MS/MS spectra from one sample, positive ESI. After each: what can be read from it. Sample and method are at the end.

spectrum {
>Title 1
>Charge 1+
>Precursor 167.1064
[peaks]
55.018; 12 = C3H3O+
55.055; 32 = C4H7+
56.965; 16
57.070; 15 = C4H9+
67.055; 24 = C5H7+
69.034; 12 = C4H5O+ (loss of C6H10O)
69.070; 23 = C5H9+ (loss of C5H6O2)
79.054; 48 = C6H7+ (loss of C4H8O2)
81.034; 10 = C5H5O+ (loss of C5H10O)
81.070; 25 = C6H9+ (loss of C4H6O2)
83.049; 155 = C5H7O+ (loss of C5H8O)
83.086; 13 = C6H11+ (loss of C4H4O2)
84.960; 114
91.054; 17 = C7H7+ (loss of C3H8O2)
93.070; 53 = C7H9+ (loss of C3H6O2)
95.049; 26 = C6H7O+ (loss of C4H8O)
95.086; 21 = C7H11+ (loss of C3H4O2)
97.028; 69 = C5H5O2+ (loss of C5H10)
97.065; 18 = C6H9O+ (loss of C4H6O)
102.970; 25
107.049; 18 = C7H7O+ (loss of C3H8O)
107.086; 54 = C8H11+ (loss of C2H4O2)
109.065; 20 = C7H9O+ (loss of C3H6O)
110.036; 43 = C6H6O2+•
111.044; 74 = C6H7O2+ (loss of C4H8)
117.960; 19
118.967; 11
120.981; 10
121.101; 33 = C9H13+ (loss of CH2O2)
123.080; 11 = C8H11O+ (loss of C2H4O)
125.953; 12
131.085; 26 = C10H11+ (loss of 2 H2O)
143.966; 10
149.096; 28 = C10H13O+ (loss of H2O)
149.132; 11
167.107; 999 = C10H15O2+ (precursor)
}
Ion C10H15O2+, likely [M+H]+ of C10H14O2; structure open. It comes off at 325 s.

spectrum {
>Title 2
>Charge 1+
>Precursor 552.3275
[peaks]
59.050; 26
60.081; 28
71.049; 28
79.054; 76 = C6H7+
81.034; 108 = C5H5O+
81.070; 34
83.049; 94 = C5H7O+
86.097; 211 = C5H12N+
89.060; 90 = C4H9O2+
91.054; 88 = C7H7+
93.070; 75 = C7H9+
95.049; 75 = C6H7O+
95.085; 43 = C7H11+
97.065; 39
104.107; 694 = C5H14NO+
105.070; 31
107.049; 27
107.085; 26
118.049; 26
119.085; 35
121.065; 31
125.000; 26
125.096; 44 = C8H13O+
131.085; 39
133.101; 30
135.081; 26
137.060; 28
147.081; 34
163.075; 29
163.112; 36
165.089; 29
184.074; 999 = C5H15NO4P+
227.201; 27
251.126; 29
265.143; 29
552.323; 77 = C26H51NO9P+ (precursor)
}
Tentatively the lipid PC 18:1;O (C26H50NO9P, [M+H]+). It comes off at 271 s.

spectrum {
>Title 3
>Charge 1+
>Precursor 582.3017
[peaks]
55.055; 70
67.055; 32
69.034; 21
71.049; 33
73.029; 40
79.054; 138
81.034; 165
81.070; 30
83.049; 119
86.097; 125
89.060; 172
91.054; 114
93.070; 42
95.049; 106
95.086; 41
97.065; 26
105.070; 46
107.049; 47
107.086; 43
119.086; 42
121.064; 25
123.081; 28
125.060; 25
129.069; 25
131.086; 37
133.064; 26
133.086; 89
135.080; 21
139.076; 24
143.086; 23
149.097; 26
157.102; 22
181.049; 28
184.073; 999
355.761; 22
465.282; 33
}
Ranked ion formulas (unconfirmed): C31H45NNaO8+ (100% of fragment height). By mass alone: 133.086 C6H13O3+, 95.049 C6H7O+, 91.054 C7H7+, 89.060 C4H9O2+, 86.097 C5H12N+, 83.049 C5H7O+, 81.034 C5H5O+, 79.054 C6H7+, 55.055 C4H7+. It comes off at 243 s.

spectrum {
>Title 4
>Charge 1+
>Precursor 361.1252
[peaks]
71.049; 97 = C4H7O+
81.070; 192 = C6H9+
83.049; 102 = C5H7O+
93.070; 305 = C7H9+
95.049; 66 = C6H7O+
95.086; 209 = C7H11+
99.044; 99 = C5H7O2+
99.081; 82 = C6H11O+
105.034; 369 = C7H5O+
105.070; 158 = C8H9+
107.085; 231 = C8H11+
109.065; 164 = C7H9O+
109.101; 179 = C8H13+
119.085; 94 = C9H11+
121.101; 83 = C9H13+
123.081; 72 = C8H11O+
125.096; 621 = C8H13O+
127.112; 174 = C8H15O+
131.085; 63 = C10H11+
133.101; 195 = C10H13+
135.080; 77 = C9H11O+
145.101; 204 = C11H13+
147.117; 208 = C11H15+
149.060; 235 = C9H9O2+
149.096; 171 = C10H13O+
149.132; 81 = C11H17+
157.102; 62 = C12H13+
159.116; 66 = C12H15+
173.097; 63 = C12H13O+
173.132; 68 = C13H17+
189.127; 70 = C13H17O+
191.106; 80 = C12H15O2+
195.099; 70 = C9H16NaO3+
209.117; 67 = C12H17O3+
261.110; 201 = C13H18NaO4+
361.127; 999 = C17H22NaO7+ (precursor)
}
Tentative composition C17H22NaO7+. It comes off at 291 s.

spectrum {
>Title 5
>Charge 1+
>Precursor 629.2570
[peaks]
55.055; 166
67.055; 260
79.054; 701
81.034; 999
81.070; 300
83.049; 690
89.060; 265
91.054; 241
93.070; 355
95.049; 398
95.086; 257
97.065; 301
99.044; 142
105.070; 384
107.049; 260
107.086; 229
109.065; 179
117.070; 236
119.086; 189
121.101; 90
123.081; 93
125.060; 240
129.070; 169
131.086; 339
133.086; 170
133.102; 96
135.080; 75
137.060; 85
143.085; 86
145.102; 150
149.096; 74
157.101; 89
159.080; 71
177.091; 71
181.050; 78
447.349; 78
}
Ranked ion formulas (unconfirmed): C33H41O12+ (100% of fragment height); C26H46O15P+ (100% of fragment height). The first would be C33H40O12 as [M+H]+. Under C33H41O12+: assigned ions: 181.050 C9H9O4+, 177.091 C11H13O2+, 159.080 C11H11O+, 157.101 C12H13+, 149.096 C10H13O+, 145.102 C11H13+, 143.085 C11H11+, 137.060 C8H9O2+, 135.080 C9H11O+, 133.102 C10H13+, 133.086 C6H13O3+, 131.086 C10H11+, 129.070 C10H9+, 125.060 C7H9O2+, 123.081 C8H11O+, 121.101 C9H13+, 119.086 C9H11+, 117.070 C9H9+, 109.065 C7H9O+, 107.086 C8H11+, 107.049 C7H7O+, 105.070 C8H9+, 99.044 C5H7O2+, 97.065 C6H9O+, 95.086 C7H11+, 95.049 C6H7O+, 93.070 C7H9+, 91.054 C7H7+, 89.060 C4H9O2+, 83.049 C5H7O+, 81.070 C6H9+, 81.034 C5H5O+, 79.054 C6H7+, 67.055 C5H7+, 55.055 C4H7+. It comes off at 247 s.

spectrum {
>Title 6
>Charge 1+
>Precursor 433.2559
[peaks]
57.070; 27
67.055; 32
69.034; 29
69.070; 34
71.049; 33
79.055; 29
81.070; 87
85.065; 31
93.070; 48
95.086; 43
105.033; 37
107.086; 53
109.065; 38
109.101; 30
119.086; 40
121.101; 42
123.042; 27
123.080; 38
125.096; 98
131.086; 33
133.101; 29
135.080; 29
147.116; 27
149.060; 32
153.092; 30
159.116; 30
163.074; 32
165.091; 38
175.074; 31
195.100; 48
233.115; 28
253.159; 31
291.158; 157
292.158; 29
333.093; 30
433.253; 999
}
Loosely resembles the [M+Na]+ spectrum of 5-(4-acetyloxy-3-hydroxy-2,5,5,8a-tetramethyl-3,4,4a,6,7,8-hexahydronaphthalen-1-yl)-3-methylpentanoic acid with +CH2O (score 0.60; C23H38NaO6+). Ranked ion formulas (unconfirmed): C23H38NaO6+ (92% of fragment height). By mass alone: 159.116 C12H15+, 153.092 C9H13O2+, 147.116 C11H15+, 133.101 C10H13+, 131.086 C10H11+, 125.096 C8H13O+, 121.101 C9H13+, 119.086 C9H11+, 109.101 C8H13+, 109.065 C7H9O+, 107.086 C8H11+, 95.086 C7H11+, 93.070 C7H9+, 85.065 C5H9O+, 81.070 C6H9+, 79.055 C6H7+, 71.049 C4H7O+, 69.070 C5H9+, 69.034 C4H5O+, 67.055 C5H7+, 57.070 C4H9+. It comes off at 318 s.

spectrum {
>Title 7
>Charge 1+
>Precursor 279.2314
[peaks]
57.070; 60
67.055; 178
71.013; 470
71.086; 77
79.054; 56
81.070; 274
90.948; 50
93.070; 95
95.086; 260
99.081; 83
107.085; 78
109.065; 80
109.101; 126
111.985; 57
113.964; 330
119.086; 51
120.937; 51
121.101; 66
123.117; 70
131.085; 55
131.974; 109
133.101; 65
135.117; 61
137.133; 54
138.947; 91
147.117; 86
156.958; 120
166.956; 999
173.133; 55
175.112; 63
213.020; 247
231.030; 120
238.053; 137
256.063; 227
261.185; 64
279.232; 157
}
Ion formula C18H31O2+; adduct and structure open. Some main peaks are unassigned, so the spectrum may be mixed. It comes off at 283 s.

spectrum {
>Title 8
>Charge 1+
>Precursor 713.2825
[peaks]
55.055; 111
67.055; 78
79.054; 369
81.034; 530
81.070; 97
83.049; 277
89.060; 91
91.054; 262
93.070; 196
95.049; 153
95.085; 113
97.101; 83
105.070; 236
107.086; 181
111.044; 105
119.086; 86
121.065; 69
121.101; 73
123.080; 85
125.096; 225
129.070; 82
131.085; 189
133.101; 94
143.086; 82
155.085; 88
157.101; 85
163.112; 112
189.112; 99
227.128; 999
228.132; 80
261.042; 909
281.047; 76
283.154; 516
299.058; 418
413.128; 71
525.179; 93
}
By mass alone: 163.112 C11H15O+, 157.101 C12H13+, 155.085 C12H11+, 143.086 C11H11+, 133.101 C10H13+, 131.085 C10H11+, 129.070 C10H9+, 125.096 C8H13O+, 121.101 C9H13+, 121.065 C8H9O+, 119.086 C9H11+, 111.044 C6H7O2+, 107.086 C8H11+, 105.070 C8H9+, 97.101 C7H13+, 95.085 C7H11+, 95.049 C6H7O+, 93.070 C7H9+, 91.054 C7H7+, 89.060 C4H9O2+, 83.049 C5H7O+, 81.070 C6H9+, 81.034 C5H5O+, 79.054 C6H7+, 67.055 C5H7+, 55.055 C4H7+. It comes off at 327 s.

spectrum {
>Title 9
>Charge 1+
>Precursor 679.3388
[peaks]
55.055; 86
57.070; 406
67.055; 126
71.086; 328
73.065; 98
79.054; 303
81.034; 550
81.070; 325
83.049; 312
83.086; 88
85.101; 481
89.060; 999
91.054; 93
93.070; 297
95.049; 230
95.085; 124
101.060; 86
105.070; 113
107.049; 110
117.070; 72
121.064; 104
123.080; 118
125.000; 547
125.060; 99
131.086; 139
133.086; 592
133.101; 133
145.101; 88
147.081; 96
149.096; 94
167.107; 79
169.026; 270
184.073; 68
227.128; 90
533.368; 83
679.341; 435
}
Ranked ion formulas (unconfirmed): C39H52O8P+ (100% of fragment height). By mass alone: 167.107 C10H15O2+, 145.101 C11H13+, 133.101 C10H13+, 133.086 C6H13O3+, 131.086 C10H11+, 117.070 C9H9+, 107.049 C7H7O+, 105.070 C8H9+, 95.085 C7H11+, 95.049 C6H7O+, 93.070 C7H9+, 91.054 C7H7+, 89.060 C4H9O2+, 85.101 C6H13+, 83.086 C6H11+, 83.049 C5H7O+, 81.070 C6H9+, 81.034 C5H5O+, 79.054 C6H7+, 73.065 C4H9O+, 71.086 C5H11+, 67.055 C5H7+, 57.070 C4H9+, 55.055 C4H7+. It comes off at 318 s.

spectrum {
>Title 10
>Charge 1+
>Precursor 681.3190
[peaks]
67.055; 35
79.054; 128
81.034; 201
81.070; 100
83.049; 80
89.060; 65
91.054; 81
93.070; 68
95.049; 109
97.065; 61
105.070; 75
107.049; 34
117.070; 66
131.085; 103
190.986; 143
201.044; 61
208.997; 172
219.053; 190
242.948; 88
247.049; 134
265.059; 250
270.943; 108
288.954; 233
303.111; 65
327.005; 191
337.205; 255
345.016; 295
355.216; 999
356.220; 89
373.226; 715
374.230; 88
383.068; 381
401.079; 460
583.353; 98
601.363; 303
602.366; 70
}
Neutral losses: SO3 to 601.363. By mass alone: 131.085 C10H11+, 117.070 C9H9+, 105.070 C8H9+, 95.049 C6H7O+, 93.070 C7H9+, 91.054 C7H7+, 89.060 C4H9O2+, 83.049 C5H7O+, 81.070 C6H9+, 81.034 C5H5O+, 79.054 C6H7+. It comes off at 311 s.

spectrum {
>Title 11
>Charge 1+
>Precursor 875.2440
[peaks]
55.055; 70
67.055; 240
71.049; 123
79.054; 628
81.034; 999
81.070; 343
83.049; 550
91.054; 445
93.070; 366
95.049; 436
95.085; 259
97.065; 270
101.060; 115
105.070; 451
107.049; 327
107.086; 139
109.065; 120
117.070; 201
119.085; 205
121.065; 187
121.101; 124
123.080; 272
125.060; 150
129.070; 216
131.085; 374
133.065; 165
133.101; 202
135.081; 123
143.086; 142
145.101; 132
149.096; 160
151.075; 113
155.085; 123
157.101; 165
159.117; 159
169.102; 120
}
By mass alone: 169.102 C13H13+, 159.117 C12H15+, 157.101 C12H13+, 155.085 C12H11+, 145.101 C11H13+, 143.086 C11H11+, 135.081 C9H11O+, 133.101 C10H13+, 131.085 C10H11+, 129.070 C10H9+, 125.060 C7H9O2+, 121.101 C9H13+, 121.065 C8H9O+, 119.085 C9H11+, 117.070 C9H9+, 109.065 C7H9O+, 107.086 C8H11+, 107.049 C7H7O+, 105.070 C8H9+, 101.060 C5H9O2+, 97.065 C6H9O+, 95.085 C7H11+, 95.049 C6H7O+, 93.070 C7H9+, 91.054 C7H7+, 83.049 C5H7O+, 81.070 C6H9+, 81.034 C5H5O+, 79.054 C6H7+, 71.049 C4H7O+, 67.055 C5H7+, 55.055 C4H7+. It comes off at 249 s.

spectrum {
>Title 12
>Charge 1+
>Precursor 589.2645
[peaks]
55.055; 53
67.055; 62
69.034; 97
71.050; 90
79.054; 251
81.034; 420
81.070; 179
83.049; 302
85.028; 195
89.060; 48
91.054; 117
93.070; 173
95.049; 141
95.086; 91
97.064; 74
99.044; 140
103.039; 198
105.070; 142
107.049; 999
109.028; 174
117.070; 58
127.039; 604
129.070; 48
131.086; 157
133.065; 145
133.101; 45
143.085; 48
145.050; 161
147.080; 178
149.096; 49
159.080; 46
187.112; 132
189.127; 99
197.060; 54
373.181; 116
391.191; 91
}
Ranked ion formulas (unconfirmed): C31H41O11+ (96% of fragment height). Under C31H41O11+: peaks explained: 391.191 C25H27O4+, 197.060 C13H9O2+, 189.127 C13H17O+, 187.112 C13H15O+, 159.080 C11H11O+, 149.096 C10H13O+, 147.080 C10H11O+, 145.050 C6H9O4+, 143.085 C11H11+, 133.101 C10H13+, 133.065 C9H9O+, 131.086 C10H11+, 129.070 C10H9+, 127.039 C6H7O3+, 117.070 C9H9+, 109.028 C6H5O2+, 107.049 C7H7O+, 105.070 C8H9+, 103.039 C4H7O3+, 99.044 C5H7O2+, 97.064 C6H9O+, 95.086 C7H11+, 95.049 C6H7O+, 93.070 C7H9+, 91.054 C7H7+, 89.060 C4H9O2+, 85.028 C4H5O2+, 83.049 C5H7O+, 81.070 C6H9+, 81.034 C5H5O+, 79.054 C6H7+, 71.050 C4H7O+, 69.034 C4H5O+, 67.055 C5H7+, 55.055 C4H7+. It comes off at 245 s.

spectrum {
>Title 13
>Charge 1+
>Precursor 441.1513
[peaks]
59.050; 57 = C3H7O+
67.054; 107 = C5H7+
81.070; 116 = C6H9+
83.049; 99 = C5H7O+
87.044; 63 = C4H7O2+
89.060; 65 = C4H9O2+
91.054; 59 = C7H7+
93.070; 97 = C7H9+
95.049; 107 = C6H7O+
95.085; 264 = C7H11+
97.065; 70 = C6H9O+
105.034; 315 = C7H5O+
105.070; 75 = C8H9+
107.086; 156 = C8H11+
109.065; 78 = C7H9O+
109.101; 130 = C8H13+
109.136; 63
111.080; 103 = C7H11O+
119.049; 349 = C8H7O+
119.085; 71 = C9H11+
121.101; 86 = C9H13+
123.043; 72 = C5H8NaO2+
125.096; 82 = C8H13O+
133.102; 87 = C10H13+
137.097; 78 = C9H13O+
145.102; 70 = C11H13+
147.044; 487 = C9H7O2+
149.060; 94 = C9H9O2+
149.096; 90 = C10H13O+
179.931; 67
191.071; 136 = C11H11O3+
245.070; 234
262.235; 68
319.116; 592 = C15H20NaO6+
366.929; 67
441.154; 999 = C22H26NaO8+ (precursor)
}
Tentative composition C22H26NaO8+. It comes off at 269 s.

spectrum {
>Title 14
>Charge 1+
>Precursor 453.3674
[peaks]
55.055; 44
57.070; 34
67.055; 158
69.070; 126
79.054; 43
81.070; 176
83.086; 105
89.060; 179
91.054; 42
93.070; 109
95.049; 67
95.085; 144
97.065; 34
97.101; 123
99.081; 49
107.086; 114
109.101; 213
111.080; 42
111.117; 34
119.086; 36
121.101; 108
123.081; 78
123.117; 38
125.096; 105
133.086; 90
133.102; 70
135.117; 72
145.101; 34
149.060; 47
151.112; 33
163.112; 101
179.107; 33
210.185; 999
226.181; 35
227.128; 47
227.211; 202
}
Ranked ion formulas (unconfirmed): C26H49N2O4+ (100% of fragment height). The first would be C26H48N2O4 as [M+H]+. Under C26H49N2O4+: main product ions: 227.211 C13H27N2O+, 227.128 C12H19O4+, 210.185 C13H24NO+, 163.112 C11H15O+, 149.060 C9H9O2+, 135.117 C10H15+, 133.102 C10H13+, 125.096 C8H13O+, 123.081 C8H11O+, 121.101 C9H13+, 111.080 C7H11O+, 109.101 C8H13+, 107.086 C8H11+, 99.081 C6H11O+, 97.101 C7H13+, 95.085 C7H11+, 95.049 C6H7O+, 93.070 C7H9+, 91.054 C7H7+, 83.086 C6H11+, 81.070 C6H9+, 79.054 C6H7+, 69.070 C5H9+, 67.055 C5H7+, 55.055 C4H7+. It comes off at 322 s.

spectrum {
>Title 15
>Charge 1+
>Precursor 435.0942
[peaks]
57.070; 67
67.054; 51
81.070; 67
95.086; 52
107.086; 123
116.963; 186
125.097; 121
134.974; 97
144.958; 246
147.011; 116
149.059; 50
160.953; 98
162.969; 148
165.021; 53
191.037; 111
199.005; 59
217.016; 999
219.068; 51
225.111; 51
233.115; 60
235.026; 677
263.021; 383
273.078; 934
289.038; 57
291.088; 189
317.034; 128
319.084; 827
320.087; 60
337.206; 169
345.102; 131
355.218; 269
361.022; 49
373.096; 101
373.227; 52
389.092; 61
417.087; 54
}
Ranked ion formulas (unconfirmed): C17H23O11S+ (86% of fragment height). The first would be C17H22O11S as [M+H]+. Under C17H23O11S+: main product ions: 417.087 C17H21O10S+, 389.092 C16H21O9S+, 373.096 C16H21O8S+, 361.022 C13H13O10S+, 345.102 C15H21O7S+, 319.084 C13H19O7S+, 317.034 C12H13O8S+, 291.088 C15H15O6+, 289.038 C11H13O7S+, 273.078 C12H17O5S+, 263.021 C9H11O7S+, 235.026 C8H11O6S+, 219.068 C9H15O4S+, 217.016 C8H9O5S+, 191.037 C7H11O4S+, 165.021 C5H9O4S+, 162.969 C4H3O5S+, 160.953 C4HO5S+, 149.059 C9H9O2+, 147.011 C5H7O3S+, 144.958 C4HO4S+, 134.974 C3H3O4S+, 125.097 C8H13O+, 116.963 C3HO3S+, 107.086 C8H11+, 95.086 C7H11+, 81.070 C6H9+, 67.054 C5H7+, 57.070 C4H9+. It comes off at 311 s.

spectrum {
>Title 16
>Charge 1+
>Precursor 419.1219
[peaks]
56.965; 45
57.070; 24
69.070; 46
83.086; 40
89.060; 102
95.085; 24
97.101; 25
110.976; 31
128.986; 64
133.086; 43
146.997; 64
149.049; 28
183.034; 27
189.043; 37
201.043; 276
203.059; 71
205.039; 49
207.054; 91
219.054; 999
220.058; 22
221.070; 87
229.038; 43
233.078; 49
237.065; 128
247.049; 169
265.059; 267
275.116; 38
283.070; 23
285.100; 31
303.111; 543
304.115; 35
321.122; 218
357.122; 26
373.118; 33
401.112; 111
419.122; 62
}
Ranked ion formulas (unconfirmed): C15H23N4O8S+ (97% of fragment height). Neutral losses: H2O to 401.112. By mass alone: 89.060 C4H9O2+. It comes off at 311 s.

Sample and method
Instrument: Q Exactive
Run type: blank
Method: C18 RP-UHPLC Q Exactive positive
Dataset: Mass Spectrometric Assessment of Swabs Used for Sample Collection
